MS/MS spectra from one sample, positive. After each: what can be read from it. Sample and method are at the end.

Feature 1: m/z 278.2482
81.070 82 C6H9+ (loss of C12H23NO)
93.070 34 C7H9+ (loss of C11H23NO)
95.086 84 C7H11+ (loss of C11H21NO)
107.085 34 C8H11+ (loss of C10H21NO)
109.101 45 C8H13+ (loss of C10H19NO)
121.101 42 C9H13+ (loss of C9H19NO)
135.117 35 C10H15+ (loss of C8H17NO)
143.107 100
171.138 39
261.221 54 C18H29O+ (loss of NH3)
Identity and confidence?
Ion formula C18H32NO+; adduct and structure open. RT 10.3 min.

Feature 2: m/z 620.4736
85.101 18 C6H13+
93.070 18 C7H9+
109.101 15 C8H13+
115.075 22 C6H11O2+
117.091 19 C6H13O2+
123.081 16 C8H11O+
151.111 26 C10H15O+
153.091 100 C9H13O2+
193.122 15 C12H17O2+
211.133 78 C12H19O3+
Which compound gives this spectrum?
Tentative composition C33H66NO9+. RT 11.7 min.

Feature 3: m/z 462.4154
85.101 22 C6H13+
87.044 22 C4H7O2+
89.060 100
109.101 6 C8H13+
111.080 6 C7H11O+
131.106 7 C7H15O2+
133.086 22
151.096 67 C6H15O4+
347.316 58 C20H43O4+ (loss of C6H13NO)
462.413 7 C26H56NO5+ (precursor)
Best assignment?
Tentative composition C26H56NO5+. RT 12.0 min.
Candidates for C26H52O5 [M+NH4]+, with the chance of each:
2-[2-[2-(2-octadec-9-enoxyethoxy)ethoxy]ethoxy]ethanol, CCCCCCCCC=CCCCCCCCCOCCOCCOCCOCCO (38%)
other (62%)

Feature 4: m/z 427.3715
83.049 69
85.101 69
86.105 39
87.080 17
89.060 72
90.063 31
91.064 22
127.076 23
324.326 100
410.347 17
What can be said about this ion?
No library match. Formula: undetermined. Small ions: 127.076 C7H11O2+, 89.060 C4H9O2+, 87.080 C5H11O+, 85.101 C6H13+, 83.049 C5H7O+. Possible markers: 89.060 (polyethylene glycol unit). RT 10.8 min.

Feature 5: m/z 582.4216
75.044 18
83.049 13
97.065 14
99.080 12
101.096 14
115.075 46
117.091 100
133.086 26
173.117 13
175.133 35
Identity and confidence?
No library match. Candidate ion formulas, none certain: C29H60NO10+ (score 0.81, explains 100%). Top candidate: [M+NH4]+ of C29H56O10. Assuming C29H60NO10+: fragment formulas: 175.133 C9H19O3+, 173.117 C9H17O3+, 133.086 C6H13O3+, 117.091 C6H13O2+, 115.075 C6H11O2+, 101.096 C6H13O+, 99.080 C6H11O+, 97.065 C6H9O+, 83.049 C5H7O+, 75.044 C3H7O2+. RT 10.0 min.

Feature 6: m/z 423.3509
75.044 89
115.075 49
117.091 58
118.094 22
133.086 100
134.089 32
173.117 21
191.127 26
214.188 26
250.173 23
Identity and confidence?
Ion C22H48NO6+, likely [M+NH4]+ of C22H44O6; structure open. The selected precursor is its M+1 isotope peak. RT 10.9 min.

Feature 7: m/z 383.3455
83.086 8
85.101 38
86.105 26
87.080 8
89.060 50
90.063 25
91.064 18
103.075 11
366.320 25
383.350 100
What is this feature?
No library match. Formula: undetermined. Neutral losses: NH3 to 366.320. Small ions: 103.075 C5H11O2+, 89.060 C4H9O2+, 87.080 C5H11O+, 85.101 C6H13+, 83.086 C6H11+. Possible markers: 89.060 (polyethylene glycol unit). RT 10.9 min.

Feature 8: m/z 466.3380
75.044 52 C3H7O2+
95.086 25 C7H11+
109.101 24 C8H13+
115.075 55 C6H11O2+
117.091 100 C6H13O2+
133.086 74 C6H13O3+
183.174 23 C12H23O+
191.128 22 C9H19O4+
249.169 29 C12H25O5+
267.180 26 C12H27O6+ (loss of C11H21NO2)
Which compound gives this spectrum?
Ion C23H48NO8+, likely [M+NH4]+ of C23H44O8; structure open. RT 10.0 min.

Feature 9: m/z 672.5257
85.101 38 C6H13+
87.044 15 C4H7O2+
89.060 72 C4H9O2+
115.076 18 C6H11O2+
115.112 68 C7H15O+
117.091 66 C6H13O2+
133.086 17 C6H13O3+
173.154 100 C10H21O2+
175.133 15 C9H19O3+
229.216 16 C14H29O2+
What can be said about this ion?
Ion C34H74NO11+, likely [M+NH4]+ of C34H70O11; structure open. Likely class: Organooxygen compounds. This scan alone may not settle the call. RT 11.0 min.
Candidates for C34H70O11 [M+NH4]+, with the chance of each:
CCCCOC(C)COC(C)COC(C)COC(C)COC(C)COC(C)COC(C)COC(C)COC(C)COC(C)CO (13%)
CCCCOCC(C)OCC(C)OCC(C)OCC(C)OCC(C)OCC(C)OCC(C)OCC(C)OCC(C)OCC(C)O (in silico) (10%)
other (77%)

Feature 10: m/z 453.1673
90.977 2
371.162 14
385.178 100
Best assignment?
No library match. Candidate ion formulas, none certain: C22H30O8P+ (score 0.55, explains 80%); C27H26NaO5+ (score 0.10, explains 80%). Top candidate: [M+H]+ of C22H29O8P. RT 13.1 min.

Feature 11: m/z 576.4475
81.070 8 C6H9+
85.101 7 C6H13+
95.085 12 C7H11+
97.065 11 C6H9O+
109.101 6 C8H13+
115.075 44 C6H11O2+
153.091 13 C9H13O2+
211.133 8 C12H19O3+
313.274 100 C19H37O3+
369.300 17 C22H41O4+
What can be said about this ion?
Tentative composition C31H62NO8+. RT 12.1 min.

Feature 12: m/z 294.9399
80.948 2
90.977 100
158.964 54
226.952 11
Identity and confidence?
Likely inorganic or metal-containing ion. RT 13.1 min.

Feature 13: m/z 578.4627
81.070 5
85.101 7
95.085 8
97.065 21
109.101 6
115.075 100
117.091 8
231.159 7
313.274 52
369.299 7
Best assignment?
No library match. Candidate ion formulas, none certain: C31H64NO8+ (score 0.79, explains 96%). Top candidate: [M+NH4]+ of C31H60O8. Assuming C31H64NO8+: fragments: 313.274 C19H37O3+, 231.159 C12H23O4+, 117.091 C6H13O2+, 115.075 C6H11O2+, 109.101 C8H13+, 97.065 C6H9O+, 95.085 C7H11+, 85.101 C6H13+, 81.070 C6H9+. RT 12.2 min.

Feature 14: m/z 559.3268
81.070 15 C6H9+
83.049 23 C5H7O+
95.086 10 C7H11+
115.075 13 C6H11O2+
117.091 14 C6H13O2+
127.075 13 C7H11O2+
135.080 100 C9H11O+
173.096 46 C12H13O+
191.107 13 C12H15O2+
209.117 97 C12H17O3+
Identity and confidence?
Ion C32H47O8+, likely [M+H]+ of C32H46O8; structure open. Likely class: Benzene and substituted derivatives. RT 10.2 min.
Candidates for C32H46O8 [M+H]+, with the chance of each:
CC(C)(c1ccc(OCC(O)CO)cc1)c1ccc(OCC(O)COC(=O)CCCCCCCCC2CO2)cc1 (in silico) (12%)
other (88%)

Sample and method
Source given for the study: environmental samples
Mass spectrometer: Q Exactive
Preparation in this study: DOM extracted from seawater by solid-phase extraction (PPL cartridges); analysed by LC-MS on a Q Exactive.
Run details: setting: coral reef; material: coral reef seawater dissolved organic matter; method: Q Exactive LC-MS; extract: solid-phase extraction (PPL)
Project: DOM - Curacao Coral Reef
